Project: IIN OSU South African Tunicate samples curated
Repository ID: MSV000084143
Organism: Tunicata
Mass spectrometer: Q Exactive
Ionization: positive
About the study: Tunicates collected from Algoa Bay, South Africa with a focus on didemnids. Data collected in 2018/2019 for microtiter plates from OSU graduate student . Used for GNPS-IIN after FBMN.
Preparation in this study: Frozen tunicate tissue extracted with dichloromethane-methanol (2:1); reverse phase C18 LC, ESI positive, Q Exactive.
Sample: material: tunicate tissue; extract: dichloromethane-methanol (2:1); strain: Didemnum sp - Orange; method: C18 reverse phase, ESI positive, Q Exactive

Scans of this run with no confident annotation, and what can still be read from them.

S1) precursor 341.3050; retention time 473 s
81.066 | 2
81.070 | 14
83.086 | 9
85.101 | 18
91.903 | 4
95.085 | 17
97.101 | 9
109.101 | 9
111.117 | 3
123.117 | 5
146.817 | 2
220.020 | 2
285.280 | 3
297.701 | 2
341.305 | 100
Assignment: A weak lead: MG 18:0, C21H42O4, [M+H-H2O]+. Confidence 0.64.
Peak formulas, by exact mass: 81.070: C6H9+ | 83.086: C6H11+ | 85.101: C6H13+ | 95.085: C7H11+ | 97.101: C7H13+ | 109.101: C8H13+ | 111.117: C8H15+ | 123.117: C9H15+ | 285.280: C18H37O2+ loss of C3H4O | 341.305: C21H41O3+ (precursor)

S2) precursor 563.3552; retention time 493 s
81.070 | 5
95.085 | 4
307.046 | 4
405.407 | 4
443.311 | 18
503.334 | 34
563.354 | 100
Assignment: Best ion formula, uncertain: C30H52NaO8+. Confidence 0.86.
Peak formulas, by exact mass: 81.070: C6H9+ | 95.085: C7H11+ | 443.311: C26H44NaO4+ | 503.334: C28H48NaO6+ loss of C2H4O2 | 563.354: C30H52NaO8+ (precursor)

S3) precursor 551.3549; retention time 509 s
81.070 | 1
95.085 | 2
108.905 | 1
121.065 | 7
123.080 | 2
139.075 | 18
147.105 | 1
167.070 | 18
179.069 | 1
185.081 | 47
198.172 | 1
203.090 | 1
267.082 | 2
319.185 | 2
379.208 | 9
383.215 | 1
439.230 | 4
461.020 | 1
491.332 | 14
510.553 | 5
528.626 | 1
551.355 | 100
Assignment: C29H52NaO8+; most likely C29H52O8 as [M+Na]+. No structure assigned. Confidence 0.84.
Peak formulas, by exact mass: 95.085: C7H11+ | 121.065: C8H9O+ | 123.080: C8H11O+ | 139.075: C8H11O2+ | 167.070: C9H11O3+ | 185.081: C9H13O4+ | 379.208: C19H32NaO6+ | 439.230: C21H36NaO8+ | 491.332: C27H48NaO6+ loss of C2H4O2 | 551.355: C29H52NaO8+ (precursor)

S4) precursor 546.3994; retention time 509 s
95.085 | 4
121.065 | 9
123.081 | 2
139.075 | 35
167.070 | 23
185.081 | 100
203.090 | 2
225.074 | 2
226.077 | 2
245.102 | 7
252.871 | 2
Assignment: C29H56NO8+; most likely C29H52O8 as [M+NH4]+. No structure assigned. Another ion of the same compound would help confirm this. Confidence 0.80.
Peak formulas, by exact mass: 95.085: C7H11+ | 121.065: C8H9O+ | 139.075: C8H11O2+ | 167.070: C9H11O3+ | 185.081: C9H13O4+ | 245.102: C11H17O6+

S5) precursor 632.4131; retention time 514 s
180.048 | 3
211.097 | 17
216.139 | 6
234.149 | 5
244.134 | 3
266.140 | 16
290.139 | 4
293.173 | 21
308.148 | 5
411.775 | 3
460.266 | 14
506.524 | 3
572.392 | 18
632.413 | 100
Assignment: Candidate ion formulas, none certain: C34H59NNaO8+ (score 0.09, explains 85%). Losses from the precursor: C2H4O2 to 572.392.

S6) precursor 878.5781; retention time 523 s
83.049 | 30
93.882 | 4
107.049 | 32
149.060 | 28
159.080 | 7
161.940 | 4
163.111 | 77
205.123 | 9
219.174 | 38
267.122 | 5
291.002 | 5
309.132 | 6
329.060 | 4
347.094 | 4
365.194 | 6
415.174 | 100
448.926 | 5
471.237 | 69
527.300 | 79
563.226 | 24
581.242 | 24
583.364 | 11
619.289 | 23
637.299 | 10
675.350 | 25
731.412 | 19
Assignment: C52H80NO10+; most likely C52H76O10 as [M+NH4]+. No structure assigned. Likely class: Benzene and substituted derivatives. Confidence 0.75.
Peak formulas, by exact mass: 83.049: C5H7O+ | 107.049: C7H7O+ | 149.060: C9H9O2+ | 159.080: C11H11O+ | 163.111: C11H15O+ | 205.123: C13H17O2+ | 219.174: C15H23O+ | 267.122: C14H19O5+ | 309.132: C16H21O6+ | 365.194: C20H29O6+ | 415.174: C23H27O7+ | 471.237: C27H35O7+ | 527.300: C31H43O7+ | 581.242: C32H37O10+ | 583.364: C35H51O7+ | 637.299: C36H45O10+

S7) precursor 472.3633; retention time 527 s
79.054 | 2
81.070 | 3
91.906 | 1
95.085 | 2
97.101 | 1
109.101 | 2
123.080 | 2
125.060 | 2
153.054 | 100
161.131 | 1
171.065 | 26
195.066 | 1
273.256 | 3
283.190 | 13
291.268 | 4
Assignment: C26H50NO6+; most likely C26H46O6 as [M+NH4]+. No structure assigned. Confidence 0.89.
Peak formulas, by exact mass: 153.054: C8H9O3+ | 171.065: C8H11O4+ | 283.190: C16H27O4+ | 291.268: C20H35O+

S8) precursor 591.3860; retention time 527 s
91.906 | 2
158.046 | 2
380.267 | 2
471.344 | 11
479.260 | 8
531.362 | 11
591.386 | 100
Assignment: Best ion formula, uncertain: C32H56NaO8+. Confidence 0.68.
Peak formulas, by exact mass: 471.344: C28H48NaO4+ | 479.260: C24H40NaO8+ | 531.362: C30H52NaO6+ loss of C2H4O2 | 591.386: C32H56NaO8+ (precursor)

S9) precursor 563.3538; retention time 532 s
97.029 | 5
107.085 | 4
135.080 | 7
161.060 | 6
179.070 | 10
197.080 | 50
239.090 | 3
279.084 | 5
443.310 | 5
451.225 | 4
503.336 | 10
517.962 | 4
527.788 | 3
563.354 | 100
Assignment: Candidate ion formulas, none certain: C27H51N2O10+ (score 0.30, explains 80%). By mass alone: 107.085 C8H11+, 97.029 C5H5O2+.

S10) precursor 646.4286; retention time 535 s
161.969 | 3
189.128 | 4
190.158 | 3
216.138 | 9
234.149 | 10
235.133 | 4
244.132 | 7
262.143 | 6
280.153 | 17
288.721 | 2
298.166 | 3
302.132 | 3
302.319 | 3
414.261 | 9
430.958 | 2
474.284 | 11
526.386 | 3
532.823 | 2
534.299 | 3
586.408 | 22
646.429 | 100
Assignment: C35H61NNaO8+; most likely C35H61NO8 as [M+Na]+. No structure assigned. Confidence 0.74.
Peak formulas, by exact mass: 189.128: C13H17O+ | 190.158: C13H20N+ | 216.138: C14H18NO+ | 234.149: C14H20NO2+ | 235.133: C14H19O3+ | 244.132: C15H18NO2+ | 262.143: C15H20NO3+ | 298.166: C15H24NO5+ | 414.261: C23H37NNaO4+ | 474.284: C25H41NNaO6+ | 586.408: C33H57NNaO6+ loss of C2H4O2 | 646.429: C35H61NNaO8+ (precursor)

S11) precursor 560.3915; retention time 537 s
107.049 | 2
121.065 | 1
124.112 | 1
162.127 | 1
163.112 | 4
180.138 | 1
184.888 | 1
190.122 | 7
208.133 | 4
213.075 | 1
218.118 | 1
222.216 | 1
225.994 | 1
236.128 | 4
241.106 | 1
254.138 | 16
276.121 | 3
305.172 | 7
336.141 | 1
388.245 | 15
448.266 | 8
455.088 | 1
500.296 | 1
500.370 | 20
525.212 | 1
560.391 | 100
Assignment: Best ion formula, uncertain: C31H55NNaO6+. Confidence 0.66.
Peak formulas, by exact mass: 107.049: C7H7O+ | 124.112: C8H14N+ | 162.127: C11H16N+ | 163.112: C11H15O+ | 190.122: C12H16NO+ | 208.133: C12H18NO2+ | 213.075: C10H13O5+ | 218.118: C13H16NO2+ | 236.128: C13H18NO3+ | 254.138: C13H20NO4+ | 305.172: C16H26NaO4+ | 388.245: C21H35NNaO4+ | 448.266: C23H39NNaO6+ | 500.370: C29H51NNaO4+ loss of C2H4O2 | 560.391: C31H55NNaO6+ (precursor)

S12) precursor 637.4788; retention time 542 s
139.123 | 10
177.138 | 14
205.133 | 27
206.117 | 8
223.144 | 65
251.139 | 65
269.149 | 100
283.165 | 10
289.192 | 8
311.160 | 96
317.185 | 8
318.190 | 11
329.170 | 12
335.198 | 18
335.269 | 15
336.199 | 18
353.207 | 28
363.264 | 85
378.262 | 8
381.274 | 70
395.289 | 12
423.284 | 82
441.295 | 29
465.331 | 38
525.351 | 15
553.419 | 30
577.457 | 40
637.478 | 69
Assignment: Candidate ion formulas, none certain: C36H65N2O7+ (score 0.19, explains 100%). Losses from the precursor: C2H4O2 to 577.457. By mass alone: 139.123 C8H15N2+.

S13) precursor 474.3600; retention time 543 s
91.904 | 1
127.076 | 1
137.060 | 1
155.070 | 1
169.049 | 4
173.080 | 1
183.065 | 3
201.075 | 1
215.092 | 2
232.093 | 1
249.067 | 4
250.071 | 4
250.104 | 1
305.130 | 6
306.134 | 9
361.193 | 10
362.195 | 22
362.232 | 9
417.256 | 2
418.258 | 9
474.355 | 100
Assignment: Best ion formula, uncertain: C26H50NO6+. What was isolated is the M+2 isotope of that ion.

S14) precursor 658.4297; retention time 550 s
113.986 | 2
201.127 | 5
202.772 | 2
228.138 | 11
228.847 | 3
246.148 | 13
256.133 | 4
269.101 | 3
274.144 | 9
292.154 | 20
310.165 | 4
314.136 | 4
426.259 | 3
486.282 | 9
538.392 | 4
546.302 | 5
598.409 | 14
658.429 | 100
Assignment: Best ion formula, uncertain: C36H61NNaO8+. Another ion of the same compound would help confirm this. Confidence 0.69.
Peak formulas, by exact mass: 201.127: C14H17O+ | 228.138: C15H18NO+ | 256.133: C16H18NO2+ | 274.144: C16H20NO3+ | 292.154: C16H22NO4+ | 310.165: C16H24NO5+ | 314.136: C16H21NNaO4+ | 486.282: C26H41NNaO6+ | 538.392: C34H52NO4+ | 546.302: C28H45NNaO8+ | 658.429: C36H61NNaO8+ (precursor)

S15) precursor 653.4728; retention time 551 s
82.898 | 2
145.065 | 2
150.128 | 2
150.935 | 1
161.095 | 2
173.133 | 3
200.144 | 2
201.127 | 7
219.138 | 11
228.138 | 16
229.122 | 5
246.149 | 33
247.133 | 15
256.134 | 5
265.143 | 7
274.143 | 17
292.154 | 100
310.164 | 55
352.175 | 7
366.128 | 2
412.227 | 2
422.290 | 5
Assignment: Best ion formula, uncertain: C36H65N2O8+. Confidence 0.70.
Peak formulas, by exact mass: 201.127: C14H17O+ | 219.138: C14H19O2+ | 228.138: C15H18NO+ | 229.122: C15H17O2+ | 246.149: C15H20NO2+ | 247.133: C15H19O3+ | 256.134: C16H18NO2+ | 265.143: C15H21O4+ | 274.143: C16H20NO3+ | 292.154: C16H22NO4+ | 310.164: C16H24NO5+ | 352.175: C18H26NO6+ | 422.290: C24H40NO5+

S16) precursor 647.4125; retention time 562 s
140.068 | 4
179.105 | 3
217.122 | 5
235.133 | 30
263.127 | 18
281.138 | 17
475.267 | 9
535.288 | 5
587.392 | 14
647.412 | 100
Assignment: Best ion formula, uncertain: C35H60NaO9+. Confidence 0.76.
Peak formulas, by exact mass: 179.105: C9H16NaO2+ | 217.122: C14H17O2+ | 235.133: C14H19O3+ | 263.127: C15H19O4+ | 281.138: C15H21O5+ | 475.267: C25H40NaO7+ | 535.288: C27H44NaO9+ | 587.392: C33H56NaO7+ loss of C2H4O2 | 647.412: C35H60NaO9+ (precursor)

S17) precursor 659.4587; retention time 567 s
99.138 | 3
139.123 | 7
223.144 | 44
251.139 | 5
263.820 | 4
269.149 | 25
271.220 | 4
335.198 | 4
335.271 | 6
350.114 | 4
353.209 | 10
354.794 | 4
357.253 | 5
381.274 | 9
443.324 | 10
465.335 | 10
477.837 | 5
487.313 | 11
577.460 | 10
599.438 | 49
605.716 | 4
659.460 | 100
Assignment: C36H64N2NaO7+; most likely C36H64N2O7 as [M+Na]+. No structure assigned. Confidence 0.88.
Peak formulas, by exact mass: 139.123: C8H15N2+ | 223.144: C12H19N2O2+ | 269.149: C13H21N2O4+ | 443.324: C25H44N2NaO3+ | 487.313: C26H44N2NaO5+ | 577.460: C34H61N2O5+ loss of C2H3NaO2 | 599.438: C34H60N2NaO5+ loss of C2H4O2 | 659.460: C36H64N2NaO7+ (precursor)

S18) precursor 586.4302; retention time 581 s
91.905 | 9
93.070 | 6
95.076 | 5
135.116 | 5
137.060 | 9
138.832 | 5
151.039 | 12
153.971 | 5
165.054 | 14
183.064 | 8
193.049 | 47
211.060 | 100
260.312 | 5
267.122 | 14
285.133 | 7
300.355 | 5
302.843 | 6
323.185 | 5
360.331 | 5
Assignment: Best ion formula, uncertain: C32H60NO8+. Confidence 0.62.
Peak formulas, by exact mass: 93.070: C7H9+ | 135.116: C10H15+ | 137.060: C8H9O2+ | 151.039: C8H7O3+ | 165.054: C9H9O3+ | 183.064: C9H11O4+ | 193.049: C10H9O4+ | 211.060: C10H11O5+ | 267.122: C14H19O5+ | 285.133: C14H21O6+

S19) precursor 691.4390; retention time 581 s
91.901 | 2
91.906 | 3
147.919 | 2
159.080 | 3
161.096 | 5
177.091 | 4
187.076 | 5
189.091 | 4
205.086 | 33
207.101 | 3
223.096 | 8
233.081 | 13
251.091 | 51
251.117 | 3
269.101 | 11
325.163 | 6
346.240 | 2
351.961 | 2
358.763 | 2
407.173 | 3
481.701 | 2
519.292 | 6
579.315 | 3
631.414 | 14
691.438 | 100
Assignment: Best ion formula, uncertain: C37H64NaO10+. Another ion of the same compound would help confirm this. Confidence 0.72.
Peak formulas, by exact mass: 159.080: C11H11O+ | 161.096: C11H13O+ | 177.091: C11H13O2+ | 187.076: C12H11O2+ | 189.091: C12H13O2+ | 205.086: C12H13O3+ | 207.101: C12H15O3+ | 223.096: C12H15O4+ | 233.081: C13H13O4+ | 251.091: C13H15O5+ | 519.292: C27H44NaO8+ | 579.315: C29H48NaO10+ | 631.414: C35H60NaO8+ loss of C2H4O2 | 691.438: C37H64NaO10+ (precursor)
